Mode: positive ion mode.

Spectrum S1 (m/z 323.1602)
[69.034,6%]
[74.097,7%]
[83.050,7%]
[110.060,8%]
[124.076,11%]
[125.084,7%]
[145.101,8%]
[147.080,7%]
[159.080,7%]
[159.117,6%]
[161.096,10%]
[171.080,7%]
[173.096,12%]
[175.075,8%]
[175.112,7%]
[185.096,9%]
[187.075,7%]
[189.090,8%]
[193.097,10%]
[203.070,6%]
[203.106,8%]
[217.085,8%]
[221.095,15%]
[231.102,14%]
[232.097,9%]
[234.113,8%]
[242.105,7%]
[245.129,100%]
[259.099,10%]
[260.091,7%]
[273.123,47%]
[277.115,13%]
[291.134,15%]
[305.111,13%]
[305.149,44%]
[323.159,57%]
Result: Neutral losses: CH4O to 291.134. Fragments: 291.134 C15H19N2O4+, 273.123 C15H17N2O3+, 245.129 C14H17N2O2+, 231.102 C14H15O3+, 173.096 C12H13O+, 124.076 C7H10NO+. Ion formula probably C16H23N2O5+. Observed at 2.5 min.

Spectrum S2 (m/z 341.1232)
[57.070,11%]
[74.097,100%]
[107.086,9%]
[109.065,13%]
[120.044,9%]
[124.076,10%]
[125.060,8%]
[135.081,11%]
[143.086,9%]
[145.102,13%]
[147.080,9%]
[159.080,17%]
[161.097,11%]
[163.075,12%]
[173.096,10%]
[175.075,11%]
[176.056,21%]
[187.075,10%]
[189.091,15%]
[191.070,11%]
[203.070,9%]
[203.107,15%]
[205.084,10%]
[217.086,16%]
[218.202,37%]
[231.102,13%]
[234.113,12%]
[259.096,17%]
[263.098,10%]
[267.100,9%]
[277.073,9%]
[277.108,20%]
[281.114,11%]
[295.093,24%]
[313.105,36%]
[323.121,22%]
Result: Neutral losses: CH2O2 + H2O to 277.108. Ion formula probably C16H21O8+. A better scan would help confirm this. Some main peaks are unassigned, so the spectrum may be mixed. Observed at 2.5 min.

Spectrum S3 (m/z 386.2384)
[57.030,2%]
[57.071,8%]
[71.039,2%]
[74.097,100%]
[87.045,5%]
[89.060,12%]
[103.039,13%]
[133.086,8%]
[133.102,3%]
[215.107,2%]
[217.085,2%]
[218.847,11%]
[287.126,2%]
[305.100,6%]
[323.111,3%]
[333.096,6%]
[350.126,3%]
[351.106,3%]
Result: Peaks explained: 133.086 C6H13O3+, 103.039 C4H7O3+, 89.060 C4H9O2+, 87.045 C4H7O2+, 57.071 C4H9+. Ion formula probably C16H36NO9+. Observed at 2.6 min.

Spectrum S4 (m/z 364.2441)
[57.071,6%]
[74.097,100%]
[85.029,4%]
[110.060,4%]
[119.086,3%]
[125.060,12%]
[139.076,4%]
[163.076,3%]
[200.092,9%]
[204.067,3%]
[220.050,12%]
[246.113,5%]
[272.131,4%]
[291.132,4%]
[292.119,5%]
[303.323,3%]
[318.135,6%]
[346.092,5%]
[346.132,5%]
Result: Low-mass fragments fit 125.060 C7H9O2+, 74.097 C4H12N+. Formula candidates: C16H34N3O6+, score 0.36. Observed at 2.6 min.

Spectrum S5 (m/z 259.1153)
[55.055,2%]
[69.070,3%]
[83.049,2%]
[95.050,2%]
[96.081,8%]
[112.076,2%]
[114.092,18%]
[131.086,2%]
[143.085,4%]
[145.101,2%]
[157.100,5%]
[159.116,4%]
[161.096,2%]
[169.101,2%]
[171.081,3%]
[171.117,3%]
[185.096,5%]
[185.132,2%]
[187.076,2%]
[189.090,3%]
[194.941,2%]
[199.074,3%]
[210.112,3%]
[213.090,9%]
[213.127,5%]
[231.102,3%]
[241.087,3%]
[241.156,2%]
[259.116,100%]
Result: The ion is C10H20NaO6+. This ion alone may not settle the call. Observed at 2.5 min.

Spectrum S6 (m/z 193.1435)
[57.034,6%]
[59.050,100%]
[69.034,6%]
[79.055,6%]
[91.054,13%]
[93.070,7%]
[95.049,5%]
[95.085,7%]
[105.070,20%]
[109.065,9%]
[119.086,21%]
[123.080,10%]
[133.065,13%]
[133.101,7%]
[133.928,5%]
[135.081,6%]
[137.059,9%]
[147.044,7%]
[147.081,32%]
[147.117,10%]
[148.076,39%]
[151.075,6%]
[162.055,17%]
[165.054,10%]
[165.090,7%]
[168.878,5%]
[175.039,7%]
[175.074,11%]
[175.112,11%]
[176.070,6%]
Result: Main product ions: 105.070 C8H9+, 91.054 C7H7+, 59.050 C3H7O+. Likely formula C9H20O4 ([M+H]+, ion C9H21O4+). Observed at 2.6 min.

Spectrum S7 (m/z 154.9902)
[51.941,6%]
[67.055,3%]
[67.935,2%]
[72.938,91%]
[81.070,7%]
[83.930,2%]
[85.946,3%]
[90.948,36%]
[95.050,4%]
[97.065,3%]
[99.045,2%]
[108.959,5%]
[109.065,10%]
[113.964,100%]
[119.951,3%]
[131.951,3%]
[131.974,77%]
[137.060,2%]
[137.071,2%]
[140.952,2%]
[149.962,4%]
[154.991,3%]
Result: Reads as inorganic or metal-containing ion. Observed at 2.5 min.

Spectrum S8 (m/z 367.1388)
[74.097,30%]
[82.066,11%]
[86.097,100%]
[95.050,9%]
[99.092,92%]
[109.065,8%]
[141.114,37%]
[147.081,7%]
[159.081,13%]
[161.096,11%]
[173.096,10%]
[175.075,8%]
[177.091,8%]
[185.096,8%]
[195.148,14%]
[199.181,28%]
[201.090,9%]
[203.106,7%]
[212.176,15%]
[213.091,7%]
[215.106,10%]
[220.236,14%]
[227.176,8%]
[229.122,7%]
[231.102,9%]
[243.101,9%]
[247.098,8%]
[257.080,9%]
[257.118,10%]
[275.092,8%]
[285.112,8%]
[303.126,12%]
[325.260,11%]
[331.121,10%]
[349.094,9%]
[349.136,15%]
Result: Low-mass fragments fit 159.081 C11H11O+, 141.114 C6H13N4+, 109.065 C7H9O+, 99.092 C5H11N2+, 95.050 C6H7O+, 86.097 C5H12N+, 82.066 C5H8N+, 74.097 C4H12N+. Commonly read as 86.097 (leucine or isoleucine immonium), though other structures fit. Observed at 2.6 min.

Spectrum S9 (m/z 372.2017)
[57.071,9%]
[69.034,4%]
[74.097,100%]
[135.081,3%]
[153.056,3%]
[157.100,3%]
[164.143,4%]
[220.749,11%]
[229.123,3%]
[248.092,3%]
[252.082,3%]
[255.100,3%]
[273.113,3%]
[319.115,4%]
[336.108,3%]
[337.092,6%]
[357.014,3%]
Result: Formula candidates: C18H30NO7+, score 0.62. Under C18H30NO7+: assigned ions: 164.143 C11H18N+, 57.071 C4H9+. Observed at 2.5 min.

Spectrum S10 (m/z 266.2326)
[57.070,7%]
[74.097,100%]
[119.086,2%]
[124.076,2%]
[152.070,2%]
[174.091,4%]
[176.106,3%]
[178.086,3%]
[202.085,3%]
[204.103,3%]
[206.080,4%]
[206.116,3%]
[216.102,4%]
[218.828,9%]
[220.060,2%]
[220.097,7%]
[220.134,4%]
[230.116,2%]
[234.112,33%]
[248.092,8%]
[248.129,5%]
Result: Ion formula probably C13H32NO4+. The call may need more than this one scan. Observed at 2.6 min.

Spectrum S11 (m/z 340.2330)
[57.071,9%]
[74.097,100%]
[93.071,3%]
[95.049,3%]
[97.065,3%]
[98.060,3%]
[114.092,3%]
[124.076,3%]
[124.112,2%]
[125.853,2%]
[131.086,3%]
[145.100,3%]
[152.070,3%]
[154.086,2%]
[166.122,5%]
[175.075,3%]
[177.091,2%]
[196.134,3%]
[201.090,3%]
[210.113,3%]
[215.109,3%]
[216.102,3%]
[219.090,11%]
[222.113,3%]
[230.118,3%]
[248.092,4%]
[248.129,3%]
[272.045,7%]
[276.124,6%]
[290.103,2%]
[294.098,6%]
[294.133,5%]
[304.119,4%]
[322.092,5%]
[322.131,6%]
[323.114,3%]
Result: Low-mass fragments fit 74.097 C4H12N+. Formula candidates: C15H34NO7+, score 0.20. Observed at 2.6 min.

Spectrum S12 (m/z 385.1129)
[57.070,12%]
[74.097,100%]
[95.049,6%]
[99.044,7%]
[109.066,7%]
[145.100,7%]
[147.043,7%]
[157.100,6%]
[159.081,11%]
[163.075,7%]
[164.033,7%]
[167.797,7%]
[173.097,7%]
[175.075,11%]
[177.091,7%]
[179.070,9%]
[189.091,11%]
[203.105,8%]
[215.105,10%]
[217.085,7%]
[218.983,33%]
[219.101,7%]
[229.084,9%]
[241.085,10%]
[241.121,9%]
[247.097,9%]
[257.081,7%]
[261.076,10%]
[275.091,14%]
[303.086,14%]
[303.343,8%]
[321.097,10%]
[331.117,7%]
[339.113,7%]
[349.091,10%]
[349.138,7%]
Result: The ion is C17H21O10+. A better scan would help confirm this. Some main peaks are unassigned, so the spectrum may be mixed. Observed at 2.5 min.

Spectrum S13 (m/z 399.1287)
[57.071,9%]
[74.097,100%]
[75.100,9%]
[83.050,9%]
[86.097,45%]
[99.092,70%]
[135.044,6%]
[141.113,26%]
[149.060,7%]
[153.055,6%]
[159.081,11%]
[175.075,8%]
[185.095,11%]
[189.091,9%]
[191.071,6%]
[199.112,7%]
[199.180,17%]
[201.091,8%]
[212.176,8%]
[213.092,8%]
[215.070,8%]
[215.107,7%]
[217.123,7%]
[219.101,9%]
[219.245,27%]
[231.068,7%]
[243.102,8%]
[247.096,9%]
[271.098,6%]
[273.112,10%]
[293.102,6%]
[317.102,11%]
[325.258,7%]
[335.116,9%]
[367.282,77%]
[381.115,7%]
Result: Low-mass fragments fit 153.055 C8H9O3+, 99.092 C5H11N2+, 86.097 C5H12N+. Commonly read as 86.097 (leucine or isoleucine immonium), though other structures fit. Observed at 2.6 min.

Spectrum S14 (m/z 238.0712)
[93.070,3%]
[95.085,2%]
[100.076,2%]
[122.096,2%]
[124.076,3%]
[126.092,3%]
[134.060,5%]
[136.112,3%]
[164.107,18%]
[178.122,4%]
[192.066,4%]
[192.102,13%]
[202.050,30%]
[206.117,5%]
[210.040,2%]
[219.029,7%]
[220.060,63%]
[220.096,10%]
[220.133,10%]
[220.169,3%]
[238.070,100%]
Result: Neutral losses: H2O to 220.060, 2 H2O to 202.050. Fragment formulas: 220.060 C11H10NO4+, 202.050 C11H8NO3+. Ion formula probably C11H12NO5+. Observed at 2.6 min.

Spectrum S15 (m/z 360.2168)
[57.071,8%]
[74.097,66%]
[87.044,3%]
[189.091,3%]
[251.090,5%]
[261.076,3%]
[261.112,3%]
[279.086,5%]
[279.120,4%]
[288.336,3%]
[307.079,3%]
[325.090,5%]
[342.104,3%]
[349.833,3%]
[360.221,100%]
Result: Low-mass fragments fit 74.097 C4H12N+. Formula candidates: C21H30NO4+, score 0.49. Observed at 2.6 min.

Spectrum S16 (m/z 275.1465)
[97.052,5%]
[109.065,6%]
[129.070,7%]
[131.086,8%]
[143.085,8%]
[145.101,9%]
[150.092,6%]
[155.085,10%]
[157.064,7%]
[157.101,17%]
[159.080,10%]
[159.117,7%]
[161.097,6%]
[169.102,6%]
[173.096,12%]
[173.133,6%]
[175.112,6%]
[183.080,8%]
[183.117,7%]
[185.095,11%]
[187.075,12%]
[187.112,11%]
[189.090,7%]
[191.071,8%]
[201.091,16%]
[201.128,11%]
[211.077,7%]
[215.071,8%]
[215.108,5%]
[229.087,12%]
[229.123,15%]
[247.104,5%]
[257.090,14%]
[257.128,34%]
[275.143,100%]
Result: Reads as calcium adduct ion (CaC11H27N2OS+). Observed at 2.5 min.

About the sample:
Source given for the study: environmental samples
Instrument: Q Exactive
Setting: shipboard incubation experiment
Material: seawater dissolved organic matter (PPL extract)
Method: LC-MS/MS positive mode, Q Exactive
Project: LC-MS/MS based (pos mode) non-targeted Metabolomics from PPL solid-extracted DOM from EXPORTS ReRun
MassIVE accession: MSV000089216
